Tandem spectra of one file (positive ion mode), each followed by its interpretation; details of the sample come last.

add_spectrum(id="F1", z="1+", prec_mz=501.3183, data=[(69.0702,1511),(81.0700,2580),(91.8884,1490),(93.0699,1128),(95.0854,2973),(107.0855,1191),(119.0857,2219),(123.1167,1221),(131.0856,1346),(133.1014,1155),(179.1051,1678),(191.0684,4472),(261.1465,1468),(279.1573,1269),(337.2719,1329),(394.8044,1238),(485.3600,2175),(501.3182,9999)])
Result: Tentative composition C28H46NaO6+. Estimated probability 0.55. tR 5.0 min.

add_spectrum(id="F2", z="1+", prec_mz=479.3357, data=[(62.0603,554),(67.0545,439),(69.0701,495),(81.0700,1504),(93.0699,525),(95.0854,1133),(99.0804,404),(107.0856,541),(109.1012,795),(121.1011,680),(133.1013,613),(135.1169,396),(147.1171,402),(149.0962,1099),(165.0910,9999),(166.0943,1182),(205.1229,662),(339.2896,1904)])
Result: Likely formula C28H46O6 ([M+H]+, ion C28H47O6+). Estimated probability 0.79. tR 5.4 min.

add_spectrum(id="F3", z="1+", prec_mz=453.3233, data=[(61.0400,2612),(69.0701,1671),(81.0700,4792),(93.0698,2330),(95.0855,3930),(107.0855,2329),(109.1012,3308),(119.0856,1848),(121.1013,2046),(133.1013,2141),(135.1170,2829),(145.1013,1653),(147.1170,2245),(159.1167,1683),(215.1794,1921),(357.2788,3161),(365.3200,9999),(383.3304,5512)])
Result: Fragments with one fitting formula: 109.1012 C8H13+, 95.0855 C7H11+, 81.0700 C6H9+. tR 5.0 min.

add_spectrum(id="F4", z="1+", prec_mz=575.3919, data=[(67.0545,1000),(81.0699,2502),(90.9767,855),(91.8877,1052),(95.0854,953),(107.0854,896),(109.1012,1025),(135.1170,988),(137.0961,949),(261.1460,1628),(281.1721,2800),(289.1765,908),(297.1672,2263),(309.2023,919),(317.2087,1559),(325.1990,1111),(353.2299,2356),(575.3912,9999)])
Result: Tentative composition C34H55O7+. This spectrum alone may not be enough to confirm it. tR 5.6 min.

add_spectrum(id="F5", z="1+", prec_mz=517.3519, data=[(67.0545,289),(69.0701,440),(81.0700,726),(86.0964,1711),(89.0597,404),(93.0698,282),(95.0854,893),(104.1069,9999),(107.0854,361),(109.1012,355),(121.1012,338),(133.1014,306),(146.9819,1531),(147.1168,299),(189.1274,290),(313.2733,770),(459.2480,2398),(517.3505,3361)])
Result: Fragments with one fitting formula: 104.1069 C5H14NO+, 95.0854 C7H11+, 86.0964 C5H12N+. tR 5.3 min.

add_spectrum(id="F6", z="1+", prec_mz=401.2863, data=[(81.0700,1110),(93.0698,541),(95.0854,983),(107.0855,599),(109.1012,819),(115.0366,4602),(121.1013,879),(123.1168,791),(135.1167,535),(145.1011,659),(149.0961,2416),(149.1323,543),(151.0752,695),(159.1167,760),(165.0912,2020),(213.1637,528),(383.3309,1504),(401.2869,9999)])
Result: Fragments with one fitting formula: 165.0912 C10H13O2+, 149.0961 C10H13O+, 81.0700 C6H9+. tR 5.2 min.

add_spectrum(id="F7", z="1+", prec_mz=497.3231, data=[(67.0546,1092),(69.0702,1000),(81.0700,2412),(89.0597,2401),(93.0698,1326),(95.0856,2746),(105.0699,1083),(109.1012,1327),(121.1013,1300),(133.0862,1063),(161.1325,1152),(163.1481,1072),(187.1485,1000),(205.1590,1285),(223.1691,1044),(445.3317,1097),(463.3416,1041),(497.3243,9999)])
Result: Candidate ion formulas, none certain: C24H50O8P+ (score 0.25, explains 91%). Fragments with one fitting formula: 95.0856 C7H11+, 89.0597 C4H9O2+, 81.0700 C6H9+. tR 5.6 min.

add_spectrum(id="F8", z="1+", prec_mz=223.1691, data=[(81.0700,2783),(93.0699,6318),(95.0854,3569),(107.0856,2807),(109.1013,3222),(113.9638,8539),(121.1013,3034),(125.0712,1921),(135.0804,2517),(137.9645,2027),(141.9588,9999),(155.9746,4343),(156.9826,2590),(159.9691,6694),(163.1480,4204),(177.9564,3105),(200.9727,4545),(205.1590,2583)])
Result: Fragment formulas: 163.1480 C12H19+, 95.0854 C7H11+, 93.0699 C7H9+. Likely formula C14H22O2 ([M+H]+, ion C14H23O2+). Much of the strong signal is not assigned to this ion. tR 5.7 min.

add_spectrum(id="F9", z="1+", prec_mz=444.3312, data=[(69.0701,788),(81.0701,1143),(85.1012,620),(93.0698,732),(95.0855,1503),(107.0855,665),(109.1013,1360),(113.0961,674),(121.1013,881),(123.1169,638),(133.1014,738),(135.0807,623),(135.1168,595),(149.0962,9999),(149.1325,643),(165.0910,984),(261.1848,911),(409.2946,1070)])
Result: Tentative composition C24H46NO6+. Another ion of the same compound would help confirm this. Estimated probability 0.63. tR 5.0 min.

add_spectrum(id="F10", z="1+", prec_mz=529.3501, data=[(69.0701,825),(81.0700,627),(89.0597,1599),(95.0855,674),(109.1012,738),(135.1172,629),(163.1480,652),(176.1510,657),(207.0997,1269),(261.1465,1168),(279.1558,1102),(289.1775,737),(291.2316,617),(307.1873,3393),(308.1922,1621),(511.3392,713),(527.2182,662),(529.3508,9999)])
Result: Peaks explained: 307.1873 C16H28NaO4+, 289.1775 C16H26NaO3+, 261.1465 C14H22NaO3+, 207.0997 C10H16NaO3+, 109.1012 C8H13+, 69.0701 C5H9+. Tentative composition C30H50NaO6+. Estimated probability 0.77. tR 5.6 min.

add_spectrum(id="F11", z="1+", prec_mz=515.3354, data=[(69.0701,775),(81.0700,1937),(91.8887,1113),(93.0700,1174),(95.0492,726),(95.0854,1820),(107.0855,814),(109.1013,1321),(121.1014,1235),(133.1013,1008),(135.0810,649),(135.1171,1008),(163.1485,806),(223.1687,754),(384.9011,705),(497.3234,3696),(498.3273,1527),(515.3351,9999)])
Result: Candidate ion formulas, none certain: C24H52O9P+ (score 0.19, explains 81%). Fragments with one fitting formula: 109.1013 C8H13+, 95.0854 C7H11+, 81.0700 C6H9+. tR 5.4 min.

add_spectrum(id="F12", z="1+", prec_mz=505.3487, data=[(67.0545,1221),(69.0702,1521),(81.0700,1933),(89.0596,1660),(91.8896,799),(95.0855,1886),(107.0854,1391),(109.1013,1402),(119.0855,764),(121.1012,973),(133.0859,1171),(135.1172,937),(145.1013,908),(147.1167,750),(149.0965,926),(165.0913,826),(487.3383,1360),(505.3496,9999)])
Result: Candidate ion formulas, none certain: C25H49N2O8+ (score 0.51, explains 96%). If right, neutral C25H48N2O8, [M+H]+. If C25H49N2O8+: peaks explained: 95.0855 C7H11+, 81.0700 C6H9+. Losses from the precursor: H2O to 487.3383. tR 5.6 min.

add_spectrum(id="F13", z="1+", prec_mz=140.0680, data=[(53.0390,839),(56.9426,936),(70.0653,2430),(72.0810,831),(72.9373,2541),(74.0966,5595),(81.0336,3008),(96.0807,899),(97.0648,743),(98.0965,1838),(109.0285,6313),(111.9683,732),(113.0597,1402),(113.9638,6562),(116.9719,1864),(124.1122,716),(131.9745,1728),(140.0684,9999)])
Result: Fragments with one fitting formula: 72.0810 C4H10N+, 70.0653 C4H8N+. tR 5.0 min.

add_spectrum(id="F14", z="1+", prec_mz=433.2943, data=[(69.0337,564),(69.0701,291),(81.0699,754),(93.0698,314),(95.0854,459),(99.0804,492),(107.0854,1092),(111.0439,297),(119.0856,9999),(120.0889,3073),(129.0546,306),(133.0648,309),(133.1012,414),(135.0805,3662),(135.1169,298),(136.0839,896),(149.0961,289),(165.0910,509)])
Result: Fragment formulas: 135.0805 C9H11O+, 119.0856 C9H11+, 107.0854 C8H11+, 81.0699 C6H9+. Tentative composition C26H41O5+. Estimated probability 0.89. tR 4.8 min.

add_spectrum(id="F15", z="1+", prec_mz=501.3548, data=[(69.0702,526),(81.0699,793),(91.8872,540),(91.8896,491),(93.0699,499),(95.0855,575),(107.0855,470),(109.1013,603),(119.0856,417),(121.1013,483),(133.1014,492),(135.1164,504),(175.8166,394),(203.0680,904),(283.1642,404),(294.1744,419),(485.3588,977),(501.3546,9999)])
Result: Tentative composition C29H50NaO5+. Estimated probability 0.55. tR 5.2 min.

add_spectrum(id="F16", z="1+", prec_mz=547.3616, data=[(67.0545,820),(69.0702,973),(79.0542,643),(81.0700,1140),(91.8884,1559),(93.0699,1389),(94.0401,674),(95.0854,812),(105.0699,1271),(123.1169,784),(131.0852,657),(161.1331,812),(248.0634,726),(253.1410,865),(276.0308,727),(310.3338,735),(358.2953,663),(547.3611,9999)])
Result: Tentative composition C32H51O7+. This scan alone may not settle the call. Estimated probability 0.77. tR 4.9 min.

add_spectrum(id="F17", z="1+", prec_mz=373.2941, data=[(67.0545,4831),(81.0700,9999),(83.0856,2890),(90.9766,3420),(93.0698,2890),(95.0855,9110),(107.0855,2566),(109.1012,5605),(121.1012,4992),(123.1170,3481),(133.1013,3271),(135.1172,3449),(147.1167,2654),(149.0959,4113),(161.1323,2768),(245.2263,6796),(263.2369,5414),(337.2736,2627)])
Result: Fragments: 245.2263 C18H29+, 109.1012 C8H13+, 95.0855 C7H11+, 81.0700 C6H9+. A weak lead: MG 18:1;O, C21H40O5, [M+H]+. Estimated probability 0.63. tR 5.2 min.

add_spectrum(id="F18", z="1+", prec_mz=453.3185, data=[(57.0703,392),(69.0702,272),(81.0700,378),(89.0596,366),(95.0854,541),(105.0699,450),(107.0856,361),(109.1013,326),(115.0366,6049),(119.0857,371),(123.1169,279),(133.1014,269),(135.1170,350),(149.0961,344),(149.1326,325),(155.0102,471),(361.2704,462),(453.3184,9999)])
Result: Tentative composition C24H46NaO6+. This scan alone may not settle the call. Estimated probability 0.72. tR 5.6 min.

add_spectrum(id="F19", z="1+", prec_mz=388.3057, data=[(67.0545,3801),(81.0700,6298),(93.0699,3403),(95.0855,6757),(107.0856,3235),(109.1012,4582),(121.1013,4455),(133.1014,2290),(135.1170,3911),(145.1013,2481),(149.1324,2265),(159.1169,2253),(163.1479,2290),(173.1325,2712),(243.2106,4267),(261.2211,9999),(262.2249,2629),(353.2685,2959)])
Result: Fragment formulas: 261.2211 C18H29O+, 243.2106 C18H27+, 121.1013 C9H13+, 109.1012 C8H13+, 95.0855 C7H11+, 81.0700 C6H9+. Likely formula C21H38O5 ([M+NH4]+, ion C21H42NO5+). Estimated probability 0.96. tR 4.9 min.

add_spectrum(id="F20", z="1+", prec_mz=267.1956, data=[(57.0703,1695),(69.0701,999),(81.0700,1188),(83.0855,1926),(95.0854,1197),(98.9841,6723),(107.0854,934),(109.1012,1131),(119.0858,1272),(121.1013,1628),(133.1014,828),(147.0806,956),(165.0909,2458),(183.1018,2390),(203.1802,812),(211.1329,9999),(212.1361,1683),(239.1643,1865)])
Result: Likely formula C16H26O3 ([M+H]+, ion C16H27O3+). Estimated probability 0.89. tR 5.5 min.

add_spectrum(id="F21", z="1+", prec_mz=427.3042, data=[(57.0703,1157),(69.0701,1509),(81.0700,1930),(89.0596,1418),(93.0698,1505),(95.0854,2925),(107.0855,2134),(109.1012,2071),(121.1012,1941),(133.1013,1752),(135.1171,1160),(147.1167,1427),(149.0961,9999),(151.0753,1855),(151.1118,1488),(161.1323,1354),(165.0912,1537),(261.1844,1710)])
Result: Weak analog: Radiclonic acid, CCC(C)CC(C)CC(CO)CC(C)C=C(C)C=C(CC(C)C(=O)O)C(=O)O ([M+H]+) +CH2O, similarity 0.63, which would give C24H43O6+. Candidate ion formulas, none certain: C24H43O6+ (score 0.90, explains 95%). If right, neutral C24H42O6, [M+H]+. If C24H43O6+: peaks explained: 149.0961 C10H13O+, 95.0854 C7H11+. tR 5.2 min.

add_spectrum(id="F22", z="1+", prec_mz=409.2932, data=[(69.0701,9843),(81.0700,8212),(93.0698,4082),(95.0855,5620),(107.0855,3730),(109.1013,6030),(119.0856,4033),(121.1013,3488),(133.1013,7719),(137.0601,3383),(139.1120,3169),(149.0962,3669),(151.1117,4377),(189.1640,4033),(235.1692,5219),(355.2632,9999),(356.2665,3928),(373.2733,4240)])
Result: Losses from the precursor: 2 H2O to 373.2733. Fragments with one fitting formula: 133.1013 C10H13+, 81.0700 C6H9+, 69.0701 C5H9+. tR 4.8 min.

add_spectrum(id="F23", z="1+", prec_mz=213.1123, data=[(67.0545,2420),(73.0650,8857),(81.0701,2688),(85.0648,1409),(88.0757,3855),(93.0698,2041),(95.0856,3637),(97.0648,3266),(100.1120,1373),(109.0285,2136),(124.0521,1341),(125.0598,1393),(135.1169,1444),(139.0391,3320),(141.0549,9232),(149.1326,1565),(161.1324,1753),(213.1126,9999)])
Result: Likely formula C11H16O4 ([M+H]+, ion C11H17O4+). Estimated probability 0.71. tR 4.9 min.

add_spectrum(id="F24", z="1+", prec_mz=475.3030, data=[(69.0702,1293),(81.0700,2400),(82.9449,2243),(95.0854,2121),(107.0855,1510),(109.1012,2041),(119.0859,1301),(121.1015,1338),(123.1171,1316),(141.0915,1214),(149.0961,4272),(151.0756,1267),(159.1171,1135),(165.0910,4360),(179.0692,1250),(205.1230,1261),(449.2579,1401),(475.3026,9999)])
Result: Candidate ion formulas, none certain: C26H44NaO6+ (score 0.33, explains 85%). Fragments with one fitting formula: 149.0961 C10H13O+, 95.0854 C7H11+, 81.0700 C6H9+. tR 5.0 min.

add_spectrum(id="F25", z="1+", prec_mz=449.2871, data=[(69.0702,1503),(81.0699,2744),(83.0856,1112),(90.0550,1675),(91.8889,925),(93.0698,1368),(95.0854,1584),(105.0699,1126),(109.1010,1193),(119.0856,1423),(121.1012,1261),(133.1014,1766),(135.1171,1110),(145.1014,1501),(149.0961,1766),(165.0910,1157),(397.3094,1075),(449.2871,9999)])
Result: Fragments with one fitting formula: 149.0961 C10H13O+, 133.1014 C10H13+, 81.0699 C6H9+. tR 5.1 min.

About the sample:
Organism or sample type: Homo sapiens
Acquired on: Q Exactive
Study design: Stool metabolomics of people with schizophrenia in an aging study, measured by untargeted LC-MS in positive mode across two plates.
Material: stool
Clinical group: schizophrenia
Method: positive mode, Q Exactive
Title: Schizophrenia and aging study
